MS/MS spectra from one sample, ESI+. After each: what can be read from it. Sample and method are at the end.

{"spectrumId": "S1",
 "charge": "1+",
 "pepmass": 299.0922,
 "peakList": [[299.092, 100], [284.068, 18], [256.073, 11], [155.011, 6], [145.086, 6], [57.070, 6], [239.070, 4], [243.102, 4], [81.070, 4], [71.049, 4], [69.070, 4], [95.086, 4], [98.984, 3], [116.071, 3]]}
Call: [M+H]+ of C17H14O5; a weak lead is Alfalone, COc1ccc(-c2coc3cc(OC)c(O)cc3c2=O)cc1 or something close to it. Estimated probability 0.51. tR 5.7 min.
Structure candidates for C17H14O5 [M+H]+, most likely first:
- 0.30 Afrormosin, COc1ccc(-c2coc3cc(O)c(OC)cc3c2=O)cc1
- 0.10 Alfalone, COc1ccc(-c2coc3cc(OC)c(O)cc3c2=O)cc1
- 0.06 8-O-methylretusin, COc1ccc(-c2coc3c(OC)c(O)ccc3c2=O)cc1
- 0.04 7-hydroxy-6-methoxy-3-(3-methoxyphenyl)chromen-4-one, COc1cccc(-c2coc3cc(O)c(OC)cc3c2=O)c1
- 0.04 Retusin 7-methyl ether, COc1ccc(-c2coc3c(O)c(OC)ccc3c2=O)cc1
- 0.46 something else
Peaks:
- 69.070 C5H9+
- 71.049 C4H7O+
- 81.070 C6H9+
- 239.070 C15H11O3+ loss of C2H4O2
- 243.102 C15H15O3+ loss of C2O2
- 256.073 C15H12O4+•
- 284.068 C16H12O5+•
- 299.092 C17H15O5+ (precursor)

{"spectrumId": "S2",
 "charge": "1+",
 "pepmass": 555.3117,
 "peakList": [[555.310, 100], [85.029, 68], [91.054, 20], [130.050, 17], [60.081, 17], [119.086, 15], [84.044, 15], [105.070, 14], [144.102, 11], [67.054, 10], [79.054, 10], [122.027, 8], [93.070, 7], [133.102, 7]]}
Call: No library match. Ranked ion formulas (unconfirmed): C28H47N2O7S+ (100% of fragment height). If C28H47N2O7S+: fragments: 144.102 C7H14NO2+, 133.102 C10H13+, 130.050 C5H8NO3+, 122.027 C3H8NO2S+, 119.086 C9H11+, 105.070 C8H9+, 93.070 C7H9+, 91.054 C7H7+, 85.029 C4H5O2+, 84.044 C4H6NO+, 79.054 C6H7+, 67.054 C5H7+, 60.081 C3H10N+. tR 5.7 min.

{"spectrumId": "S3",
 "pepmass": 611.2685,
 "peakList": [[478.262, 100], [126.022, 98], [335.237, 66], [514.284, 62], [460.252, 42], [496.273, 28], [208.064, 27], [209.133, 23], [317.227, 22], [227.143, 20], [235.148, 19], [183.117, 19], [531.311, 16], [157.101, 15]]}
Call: Ion C26H47N2O10S2+, likely [M+NH4]+ of C26H43NO10S2; structure open. Estimated probability 0.85. tR 5.7 min.
Structure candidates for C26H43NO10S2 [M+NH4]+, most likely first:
- 0.06 CC(CCC(=O)NCCS(=O)(=O)O)C1CCC2C3C(=O)CC4CC(OS(=O)(=O)O)CCC4(C)C3CC(O)C12C (in silico)
- 0.04 CC(CCC(=O)NCCS(=O)(=O)O)C1CCC2C3C(OS(=O)(=O)O)CC4CC(=O)CCC4(C)C3CC(O)C12C (in silico)
- 0.90 something else
Peaks:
- 126.022 C2H8NO3S+
- 157.101 C12H13+
- 183.117 C14H15+
- 208.064 C7H14NO4S+
- 227.143 C16H19O+
- 514.284 C26H44NO7S+ loss of H3NO3S
- 531.311 C26H47N2O7S+ loss of SO3

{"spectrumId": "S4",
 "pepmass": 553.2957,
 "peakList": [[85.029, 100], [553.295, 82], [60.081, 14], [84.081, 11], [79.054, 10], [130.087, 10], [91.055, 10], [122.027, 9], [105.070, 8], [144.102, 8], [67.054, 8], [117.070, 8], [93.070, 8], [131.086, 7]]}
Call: Tentative composition C26H46N2NaO7S+. Another ion of the same compound would help confirm this. Estimated probability 0.69. tR 5.7 min.
Peaks:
- 60.081 C3H10N+
- 67.054 C5H7+
- 79.054 C6H7+
- 84.081 C5H10N+
- 85.029 C4H5O2+
- 91.055 C7H7+
- 93.070 C7H9+
- 105.070 C8H9+
- 117.070 C9H9+
- 122.027 C3H8NO2S+
- 130.087 C6H12NO2+
- 131.086 C10H11+
- 144.102 C7H14NO2+
- 553.295 C26H46N2NaO7S+ (precursor)

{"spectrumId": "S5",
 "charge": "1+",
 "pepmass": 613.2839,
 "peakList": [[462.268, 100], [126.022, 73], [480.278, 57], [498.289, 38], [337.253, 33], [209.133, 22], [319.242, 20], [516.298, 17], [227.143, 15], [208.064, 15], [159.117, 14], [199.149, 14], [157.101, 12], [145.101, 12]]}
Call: Ion formula C26H49N2O10S2+; adduct and structure open. Estimated probability 0.97. tR 5.7 min.
Peaks:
- 126.022 C2H8NO3S+
- 145.101 C11H13+
- 157.101 C12H13+
- 159.117 C12H15+
- 199.149 C15H19+
- 208.064 C7H14NO4S+
- 227.143 C16H19O+
- 516.298 C26H46NO7S+ loss of H3NO3S

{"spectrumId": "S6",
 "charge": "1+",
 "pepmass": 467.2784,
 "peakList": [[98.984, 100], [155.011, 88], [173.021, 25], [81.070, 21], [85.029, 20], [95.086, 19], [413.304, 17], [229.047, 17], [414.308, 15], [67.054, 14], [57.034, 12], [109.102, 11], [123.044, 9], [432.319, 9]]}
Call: Ion C22H44O8P+, likely [M+H]+ of C22H43O8P; structure open. Estimated probability 0.72. tR 5.7 min.
Peaks:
- 57.034 C3H5O+
- 67.054 C5H7+
- 81.070 C6H9+
- 85.029 C4H5O2+
- 95.086 C7H11+
- 98.984 H4O4P+
- 109.102 C8H13+
- 123.044 C7H7O2+
- 155.011 C3H8O5P+
- 173.021 C3H10O6P+
- 229.047 C6H14O7P+

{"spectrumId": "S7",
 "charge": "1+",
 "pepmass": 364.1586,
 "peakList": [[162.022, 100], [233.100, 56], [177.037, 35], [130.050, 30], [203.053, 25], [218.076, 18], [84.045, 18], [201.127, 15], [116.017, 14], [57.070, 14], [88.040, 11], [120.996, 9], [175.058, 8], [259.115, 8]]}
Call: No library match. Ranked ion formulas (unconfirmed): C19H26NO4S+ (100% of fragment height). If right, neutral C19H25NO4S, [M+H]+. If C19H26NO4S+: fragments: 259.115 C16H19OS+, 233.100 C14H17OS+, 203.053 C12H11OS+, 201.127 C14H17O+, 177.037 C10H9OS+, 175.058 C11H11S+, 162.022 C5H8NO3S+, 130.050 C5H8NO3+, 120.996 C3H5O3S+, 116.017 C4H6NOS+, 88.040 C3H6NO2+, 84.045 C4H6NO+, 57.070 C4H9+. tR 5.7 min.

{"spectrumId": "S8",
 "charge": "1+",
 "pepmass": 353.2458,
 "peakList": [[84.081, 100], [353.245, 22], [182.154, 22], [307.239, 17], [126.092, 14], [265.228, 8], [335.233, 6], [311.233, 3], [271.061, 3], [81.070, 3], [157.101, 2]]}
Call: Tentative composition C19H33N2O4+. Estimated probability 0.78. tR 5.7 min.
Peaks:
- 84.081 C5H10N+
- 126.092 C7H12NO+
- 182.154 C11H20NO+
- 265.228 C16H29N2O+ loss of C3H4O3
- 307.239 C18H31N2O2+ loss of CH2O2
- 335.233 C19H31N2O3+ loss of H2O
- 353.245 C19H33N2O4+ (precursor)

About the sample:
Organism or sample type: Mus musculus
Instrument: Q Exactive
Sample metadata: method: Q Exactive; material: feces; strain: C57BL/6J
Dataset: Hyperglycemic Gut Antibiotic Resilience
